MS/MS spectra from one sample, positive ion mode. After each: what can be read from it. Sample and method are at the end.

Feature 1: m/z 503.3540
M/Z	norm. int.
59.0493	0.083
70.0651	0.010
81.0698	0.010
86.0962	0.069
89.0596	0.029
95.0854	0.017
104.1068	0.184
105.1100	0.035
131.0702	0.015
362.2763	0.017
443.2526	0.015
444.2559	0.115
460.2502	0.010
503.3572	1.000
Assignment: Fragments with one fitting formula: 131.0702 C6H11O3+, 104.1068 C5H14NO+, 95.0854 C7H11+, 89.0596 C4H9O2+, 86.0962 C5H12N+, 81.0698 C6H9+, 70.0651 C4H8N+, 59.0493 C3H7O+. Possible markers: 104.1068 (choline), 89.0596 (polyethylene glycol unit), 86.0962 (leucine or isoleucine immonium). RT 3.0 min.

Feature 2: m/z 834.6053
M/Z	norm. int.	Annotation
81.0697	0.061	C6H9+
89.0594	0.071
105.0696	0.066	C8H9+
107.0852	0.063	C8H11+
119.0852	0.073	C9H11+
133.1008	0.063	C10H13+
145.1008	0.085	C11H13+
147.1163	0.064	C11H15+
159.1164	0.087	C12H15+
199.1475	0.070	C15H19+
213.1632	0.087	C16H21+
355.2621	1.000	C24H35O2+
373.2725	0.728	C24H37O3+
426.3203	0.230	C24H44NO5+
Assignment: [2M+NH4]+ of C24H40O5; best candidate, uncertain: cholic acid, CC(CCC(=O)O)C1CCC2C3C(O)CC4CC(O)CCC4(C)C3CC(O)C12C. Another ion of the same compound would help confirm this. RT 3.1 min.

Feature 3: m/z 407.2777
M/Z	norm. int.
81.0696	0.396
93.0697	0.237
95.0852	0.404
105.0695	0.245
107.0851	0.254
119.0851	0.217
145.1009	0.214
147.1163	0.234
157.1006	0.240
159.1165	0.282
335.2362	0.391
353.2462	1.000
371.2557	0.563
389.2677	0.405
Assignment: Mass differences fit H2O to 389.2677, 2 H2O to 371.2557, 3 H2O to 353.2462. Fragments with one fitting formula: 159.1165 C12H15+, 157.1006 C12H13+, 147.1163 C11H15+, 145.1009 C11H13+, 119.0851 C9H11+, 107.0851 C8H11+, 105.0695 C8H9+, 95.0852 C7H11+, 93.0697 C7H9+, 81.0696 C6H9+. RT 3.1 min.

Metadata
Species: Mus musculus
Acquired on: Q Exactive
Method: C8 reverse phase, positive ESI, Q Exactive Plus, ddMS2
Material: stomach tissue
Dataset: Mice GIMap Stomach Positive
